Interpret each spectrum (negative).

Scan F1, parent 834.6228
+++ [40-100%]: 78.959 [O3P-] 168.043 [C4H11NO4P-] 283.264 [C18H35O2-] 774.648
++ [10-40%]: 169.047 170.048 255.233 [C16H31O2-] 773.645
+ [0-10%]: 80.963 86.072 86.077 311.296 [C20H39O2-] 772.642
What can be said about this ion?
Probably PC 36:0, C44H88NO8P, as [M+HCOO]-. The spectrum may be mixed. Retention time: 20.8 min. Collision energy 30.

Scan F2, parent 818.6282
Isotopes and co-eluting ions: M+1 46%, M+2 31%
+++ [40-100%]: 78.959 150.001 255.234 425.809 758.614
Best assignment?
Ion formula C45H89NO9P-; adduct and structure open. Retention time: 21.3 min. Collision energy 30.

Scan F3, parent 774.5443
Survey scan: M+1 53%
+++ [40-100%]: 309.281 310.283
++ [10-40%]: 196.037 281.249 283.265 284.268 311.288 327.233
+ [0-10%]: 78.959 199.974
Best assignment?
Best ion formula, uncertain: C45H77NO7P-. Retention time: 21.2 min. Collision energy 30.

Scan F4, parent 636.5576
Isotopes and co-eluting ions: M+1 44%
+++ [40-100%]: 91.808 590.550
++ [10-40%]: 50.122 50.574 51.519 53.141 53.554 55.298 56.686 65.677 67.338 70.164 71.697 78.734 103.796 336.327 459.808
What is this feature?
Ion formula C39H74NO5-; adduct and structure open. Some main peaks are unassigned, so the spectrum may be mixed. Retention time: 21.0 min. Collision energy 30.

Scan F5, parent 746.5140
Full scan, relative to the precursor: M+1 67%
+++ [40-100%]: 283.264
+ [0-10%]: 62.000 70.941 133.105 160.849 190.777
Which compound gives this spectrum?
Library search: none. Formula candidates: C43H73NO7P- 0.41. Retention time: 21.3 min. Collision energy 30.

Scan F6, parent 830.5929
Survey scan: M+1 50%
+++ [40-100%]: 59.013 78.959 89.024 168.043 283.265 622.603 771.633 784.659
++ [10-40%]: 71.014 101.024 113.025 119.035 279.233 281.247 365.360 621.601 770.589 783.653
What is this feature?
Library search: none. No formula scored well. Retention time: 21.3 min. Collision energy 30.

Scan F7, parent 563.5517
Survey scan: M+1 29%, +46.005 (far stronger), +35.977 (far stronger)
+++ [40-100%]: 297.293 325.322 [C20H41N2O-] 563.552 [C36H71N2O2- (precursor)]
+ [0-10%]: 74.878 77.000 140.978 426.262 455.969
Identity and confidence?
Best ion formula, uncertain: C36H71N2O2-. Retention time: 21.1 min. Collision energy 30.
Candidates for C36H72N2O2 [M-H]-, with the chance of each: N-[2-(hexadecanoylamino)ethyl]octadecanamide, CCCCCCCCCCCCCCCCCC(=O)NCCNC(=O)CCCCCCCCCCCCCCC: 0.22; other: 0.78

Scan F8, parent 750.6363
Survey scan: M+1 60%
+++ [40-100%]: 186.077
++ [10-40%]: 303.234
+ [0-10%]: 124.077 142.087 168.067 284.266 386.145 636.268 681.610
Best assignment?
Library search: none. Formula candidates: C44H84N3O6- 0.58. The first would be C42H81N3O4 as [M+CH3COO]-. Assuming C44H84N3O6-: main product ions: 303.234 C20H31O2-, 186.077 C8H12NO4-, 142.087 C7H12NO2-. Retention time: 21.1 min. Collision energy 30.

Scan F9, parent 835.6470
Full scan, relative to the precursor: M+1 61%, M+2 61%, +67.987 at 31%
+++ [40-100%]: 78.959 168.043 785.653
++ [10-40%]: 775.662
+ [0-10%]: 61.988 226.939 283.264 [C18H35O2-] 519.840 727.306 731.173 774.652 781.186 816.434
What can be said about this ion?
A weak lead: SM 41:1;O2, C46H93N2O6P, [M+Cl]-. Retention time: 21.3 min. Collision energy 30.

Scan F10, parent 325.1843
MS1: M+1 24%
+++ [40-100%]: 325.184 [C18H29O3S- (precursor)]
+ [0-10%]: 63.934 74.951 183.012 [C8H7O3S-]
Best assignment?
Likely formula C18H30O3S ([M-H]-, ion C18H29O3S-). Likely class: Benzene and substituted derivatives. Retention time: 21.1 min. Collision energy 30.
Candidates for C18H30O3S [M-H]-, with the chance of each: Dodecylbenzenesulfonic acid, CCCCCCCCCCCCc1ccc(S(=O)(=O)O)cc1: 0.30; 4-dodecan-3-ylbenzenesulfonic acid, CCCCCCCCCC(CC)c1ccc(S(=O)(=O)O)cc1: 0.11; 2-dodecylbenzenesulfonic acid, CCCCCCCCCCCCc1ccccc1S(=O)(=O)O: 0.05; other: 0.54

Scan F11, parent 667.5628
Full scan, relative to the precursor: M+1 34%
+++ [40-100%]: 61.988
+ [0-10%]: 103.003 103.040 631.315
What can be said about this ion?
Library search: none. Formula candidates: C39H75N2O6- 0.88. Retention time: 21.1 min. Collision energy 30.

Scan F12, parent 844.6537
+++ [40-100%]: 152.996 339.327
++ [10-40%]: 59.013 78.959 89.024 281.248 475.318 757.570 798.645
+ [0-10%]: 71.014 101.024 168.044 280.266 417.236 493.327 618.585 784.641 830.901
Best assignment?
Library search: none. No formula scored well. The spectrum may be mixed. Retention time: 21.0 min. Collision energy 30.

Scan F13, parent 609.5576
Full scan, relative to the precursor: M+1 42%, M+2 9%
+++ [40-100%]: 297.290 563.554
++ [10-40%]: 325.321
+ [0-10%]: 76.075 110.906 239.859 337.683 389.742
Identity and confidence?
Ion formula C37H73N2O4-; adduct and structure open. A better scan would help confirm this. Retention time: 21.2 min. Collision energy 30.

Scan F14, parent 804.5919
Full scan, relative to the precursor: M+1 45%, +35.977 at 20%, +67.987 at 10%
+++ [40-100%]: 329.249 [C22H33O2-]
++ [10-40%]: 78.959 [O3P-] 281.248 [C18H33O2-] 285.258 [C21H33-] 492.347 [C25H51NO6P-] 804.586 [C47H83NO7P- (precursor)]
+ [0-10%]: 59.014 140.012 [C2H7NO4P-] 168.042 [C4H11NO4P-] 196.039 [C5H11NO5P-] 231.212 [C17H27-] 295.299 344.264 363.759 474.335 [C25H49NO5P-] 515.772 519.513 722.127
Annotation?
A weak lead: PE O-42:6, C47H84NO7P, [M-H]-. Retention time: 21.2 min. Collision energy 30.

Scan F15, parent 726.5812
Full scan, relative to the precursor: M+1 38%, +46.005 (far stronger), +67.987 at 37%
+++ [40-100%]: 279.233 [C18H31O2-]
++ [10-40%]: 115.921
+ [0-10%]: 61.988 62.030 77.042 116.921 117.919 126.060 335.187 580.134 585.523 616.476
Identity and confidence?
Best ion formula, uncertain: C42H81NO6P-. Another ion of the same compound would help confirm this. Retention time: 21.1 min. Collision energy 30.

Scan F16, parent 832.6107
+++ [40-100%]: 78.959 [O3P-] 168.043 [C4H11NO4P-] 772.642
++ [10-40%]: 771.638
+ [0-10%]: 96.970 169.047 281.248 [C18H33O2-] 283.264
What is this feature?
Best ion formula, uncertain: C45H87NO10P-. The spectrum may be mixed. Retention time: 21.0 min. Collision energy 30.

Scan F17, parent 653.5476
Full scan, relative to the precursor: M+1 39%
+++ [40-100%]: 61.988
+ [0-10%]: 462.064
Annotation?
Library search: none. Formula candidates: C38H73N2O6- 0.62. Retention time: 20.9 min. Collision energy 30.

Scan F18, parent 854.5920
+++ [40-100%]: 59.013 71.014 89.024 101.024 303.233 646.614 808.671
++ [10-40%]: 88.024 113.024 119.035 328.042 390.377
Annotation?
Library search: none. No formula scored well. The spectrum may be mixed. Retention time: 21.3 min. Collision energy 30.

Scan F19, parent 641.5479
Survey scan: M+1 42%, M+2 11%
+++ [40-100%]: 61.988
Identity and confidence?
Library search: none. Formula candidates: C37H73N2O6- 0.58. Retention time: 21.0 min. Collision energy 30.

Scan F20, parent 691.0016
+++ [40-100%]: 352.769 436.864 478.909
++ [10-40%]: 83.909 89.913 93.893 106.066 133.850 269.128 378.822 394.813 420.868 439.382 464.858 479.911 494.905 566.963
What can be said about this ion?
Likely inorganic or metal-containing ion. Retention time: 20.9 min. Collision energy 30.

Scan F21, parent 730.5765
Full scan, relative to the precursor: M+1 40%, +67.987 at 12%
+++ [40-100%]: 281.249 [C18H33O2-]
++ [10-40%]: 309.281 730.575 [C41H81NO7P- (precursor)]
+ [0-10%]: 61.988 112.121 127.951 132.152 214.272 253.218 [C16H29O2-] 310.286
What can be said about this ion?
Likely formula C41H82NO7P ([M-H]-, ion C41H81NO7P-). Likely class: Glycerophospholipids. Retention time: 21.1 min. Collision energy 30.

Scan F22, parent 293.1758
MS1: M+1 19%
+++ [40-100%]: 220.147 [C14H20O2-•] 221.154 [C14H21O2- (C3H4O2 lost)] 236.105 [C13H16O4-•]
++ [10-40%]: 193.159 [C13H21O-] 293.176 [C17H25O4- (precursor)]
+ [0-10%]: 71.014 136.090 192.115 221.133 249.186 [C16H25O2- (CO2 lost)]
Which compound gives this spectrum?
[M-H]- of C17H26O4; probably CC(C)(C)C1=CC(O)(CCC(=O)O)C=C(C(C)(C)C)C1=O or a near isomer. Likely class: Prenol lipids. Retention time: 20.8 min. Collision energy 30.
Candidates for C17H26O4 [M-H]-, with the chance of each: CC(C)(C)C1=CC(O)(CCC(=O)O)C=C(C(C)(C)C)C1=O: 0.46; other: 0.54

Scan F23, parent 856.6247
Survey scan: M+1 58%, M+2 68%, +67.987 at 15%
+++ [40-100%]: 327.232 [C22H31O2-]
++ [10-40%]: 59.013 [C2H3O2-] 78.959 [O3P-] 82.050 89.024 [C3H5O3-] 94.046 113.002 168.043 [C4H11NO4P-] 546.391 648.617
Identity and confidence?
A weak lead: PE O-46:8, C51H88NO7P, [M-H]-. A better scan would help confirm this. Retention time: 21.2 min. Collision energy 30.

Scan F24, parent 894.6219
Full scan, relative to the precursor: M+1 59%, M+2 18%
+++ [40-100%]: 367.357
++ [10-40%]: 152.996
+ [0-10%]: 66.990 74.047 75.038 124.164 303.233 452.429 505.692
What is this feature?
Best ion formula, uncertain: C50H89NO10P-. Retention time: 20.9 min. Collision energy 30.

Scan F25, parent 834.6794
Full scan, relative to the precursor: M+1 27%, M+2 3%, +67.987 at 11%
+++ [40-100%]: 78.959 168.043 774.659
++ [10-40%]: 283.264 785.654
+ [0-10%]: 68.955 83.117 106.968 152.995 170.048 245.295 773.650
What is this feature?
Probably SM 40:0;O2, C45H93N2O6P, as [M+HCOO]-. The selected precursor is its M+1 isotope peak. Retention time: 21.3 min. Collision energy 30.

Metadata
Instrument: Thermo Q Exactive Orbitrap
Method: negative mode
Run type: pooled QC
This injection: chromatography: Reversed phase; Imtakt Cadenza CD-C18 (150 x 2.1mm, 3um); sample source: Heart; genotype: WT; material: Heart
Data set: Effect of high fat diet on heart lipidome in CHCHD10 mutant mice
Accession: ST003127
